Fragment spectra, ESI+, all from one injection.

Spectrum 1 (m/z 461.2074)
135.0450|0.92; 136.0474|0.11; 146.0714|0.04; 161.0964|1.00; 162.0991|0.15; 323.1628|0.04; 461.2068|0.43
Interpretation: C27H29N2O5+; most likely C27H28N2O5 as [M+H]+. No structure assigned. Retention time: 380 s.
Annotated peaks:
135.0450 C8H7O2+
161.0964 C11H13O+
461.2068 C27H29N2O5+ (precursor)
Possible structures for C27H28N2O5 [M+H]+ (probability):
COC(=O)c1ccc(NC(=O)c2ccc(C(C)(C)C)cc2)c(NC(=O)c2ccc(OC)cc2)c1: 24%
COC(=O)c1ccc(NC(=O)c2ccc(OC)cc2)c(NC(=O)c2ccc(C(C)(C)C)cc2)c1: 15%
COc1ccc(C(=O)Nc2ccc(C(=O)O)c(C)c2NC(=O)c2ccc(C(C)(C)C)cc2)cc1: 10%
CC(C)(C)c1ccc(C(=O)Nc2ccc(OCC(=O)NCc3ccc4c(c3)OCO4)cc2)cc1: 10%
COc1ccc(C(=O)NC2=C(NC(=O)c3ccc(C(C)(C)C)cc3)C=C(C(=O)O)CC=C2)cc1: 8%
not listed: 33%

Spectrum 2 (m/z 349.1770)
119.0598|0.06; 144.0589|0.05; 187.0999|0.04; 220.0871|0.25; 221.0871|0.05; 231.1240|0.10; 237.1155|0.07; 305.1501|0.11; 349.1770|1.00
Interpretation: [M+H]+ of C19H20N6O, probably c1ccc(Nc2nc(Nc3ccccc3)nc(N3CCOCC3)n2)cc1. Retention time: 391 s.
Annotated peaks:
119.0598 C7H7N2+
220.0871 C14H10N3+
231.1240 C12H15N4O+
237.1155 C14H13N4+
305.1501 C17H17N6+ (C2H4O lost)
349.1770 C19H21N6O+ (precursor)
Possible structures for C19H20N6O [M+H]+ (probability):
c1ccc(Nc2nc(Nc3ccccc3)nc(N3CCOCC3)n2)cc1: 78%
not listed: 22%

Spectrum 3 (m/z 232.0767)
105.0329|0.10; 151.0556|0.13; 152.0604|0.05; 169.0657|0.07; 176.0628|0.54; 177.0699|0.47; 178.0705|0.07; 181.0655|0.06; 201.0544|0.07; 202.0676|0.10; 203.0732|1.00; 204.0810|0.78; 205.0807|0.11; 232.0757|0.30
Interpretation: Tentative composition C16H10NO+. Possibly formed in the source. Retention time: 569 s.
Annotated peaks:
105.0329 C7H5O+
151.0556 C12H7+ (C4H3NO lost)
177.0699 C14H9+ (C2HNO lost)
204.0810 C15H10N+ (CO lost)
232.0757 C16H10NO+ (precursor)

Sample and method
Source given for the study: Homo sapiens
Mass spectrometer: maXis
Sample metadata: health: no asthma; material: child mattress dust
Study: Mattress Dust
Keywords: asthma
